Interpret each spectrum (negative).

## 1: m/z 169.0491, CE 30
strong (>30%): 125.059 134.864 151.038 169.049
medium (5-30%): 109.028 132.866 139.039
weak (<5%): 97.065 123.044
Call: Ion C8H9O4-, likely [M-H]- of C8H10O4; structure open. (p = 0.80). Eluted at 188 s.
Ranked candidates for C8H10O4 [M-H]-: cyclohex-4-ene-1,2-dicarboxylic acid, O=C(O)C1CC=CCC1C(=O)O, p=12% | Ficifuranone B, CC1=C(CCC(=O)O)COC1=O, p=6% | something else, p=82%
Assigned peaks: 109.028 C6H5O2- (loss of C2H4O2) | 125.059 C7H9O2- (loss of CO2) | 139.039 C7H7O3- (loss of CH2O) | 151.038 C8H7O3- (loss of H2O) | 169.049 C8H9O4- (precursor)

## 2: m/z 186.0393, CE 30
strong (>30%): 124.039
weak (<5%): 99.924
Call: Best ion formula, uncertain: C7H8NO5-. A better scan would help confirm this. (p = 0.83). Eluted at 180 s.
Assigned peaks: 124.039 C6H6NO2- (loss of CH2O3)

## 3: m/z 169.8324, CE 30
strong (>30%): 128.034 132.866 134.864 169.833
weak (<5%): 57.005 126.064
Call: Reads as inorganic or metal-containing ion. (p = 0.80). Eluted at 188 s.

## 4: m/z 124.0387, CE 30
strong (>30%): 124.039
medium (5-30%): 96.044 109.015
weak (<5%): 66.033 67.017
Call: Ion C6H6NO2-, likely [M-H]- of C6H7NO2; structure open. (p = 0.86). Eluted at 183 s.
Assigned peaks: 96.044 C5H6NO- (loss of CO) | 109.015 C5H3NO2-• | 124.039 C6H6NO2- (precursor)

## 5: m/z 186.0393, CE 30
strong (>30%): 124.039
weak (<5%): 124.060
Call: Best ion formula, uncertain: C7H8NO5-. A better scan would help confirm this. (p = 0.83). Eluted at 184 s.
Assigned peaks: 124.039 C6H6NO2- (loss of CH2O3)

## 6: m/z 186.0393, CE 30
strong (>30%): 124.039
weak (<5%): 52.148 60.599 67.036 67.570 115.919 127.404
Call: Best ion formula, uncertain: C7H8NO5-. A better scan would help confirm this. (p = 0.83). Eluted at 187 s.
Assigned peaks: 124.039 C6H6NO2- (loss of CH2O3)

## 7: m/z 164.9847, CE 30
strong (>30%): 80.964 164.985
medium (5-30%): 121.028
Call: Ion C4H5O5S-, likely [M-H]- of C4H6O5S; structure open. A better scan would help confirm this. (p = 0.92). Eluted at 180 s.
Ranked candidates for C4H6O5S [M-H]-: 5-oxooxolane-3-sulfonic acid, O=C1CC(S(=O)(=O)O)CO1, p=18% | 5-oxooxolane-2-sulfonic acid, O=C1CCC(S(=O)(=O)O)O1, p=9% | 2-oxooxolane-3-sulfonic acid, O=C1OCCC1S(=O)(=O)O, p=4% | something else, p=69%
Assigned peaks: 80.964 HO3S- (loss of C4H4O2) | 164.985 C4H5O5S- (precursor)

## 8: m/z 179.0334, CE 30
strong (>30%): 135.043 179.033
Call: Ion C9H7O4-, likely [M-H]- of C9H8O4; structure open. A better scan would help confirm this. (p = 0.86). Eluted at 179 s.
Ranked candidates for C9H8O4 [M-H]-: Caffeic acid, O=C(O)C=Cc1ccc(O)c(O)c1, p=26% | 2,3-Dihydroxycinnamic acid, O=C(O)C=Cc1cccc(O)c1O, p=6% | COC(=O)c1ccc(C(=O)O)cc1, p=5% | something else, p=63%
Assigned peaks: 135.043 C8H7O2- (loss of CO2) | 179.033 C9H7O4- (precursor)

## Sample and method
Organism: Homo sapiens
Mass spectrometer: Thermo Q Exactive Plus Orbitrap
Time: time point 11
Method: HILIC, negative mode
Material: jejunum lumen supernatant
This injection: factor: Time point 11
Title: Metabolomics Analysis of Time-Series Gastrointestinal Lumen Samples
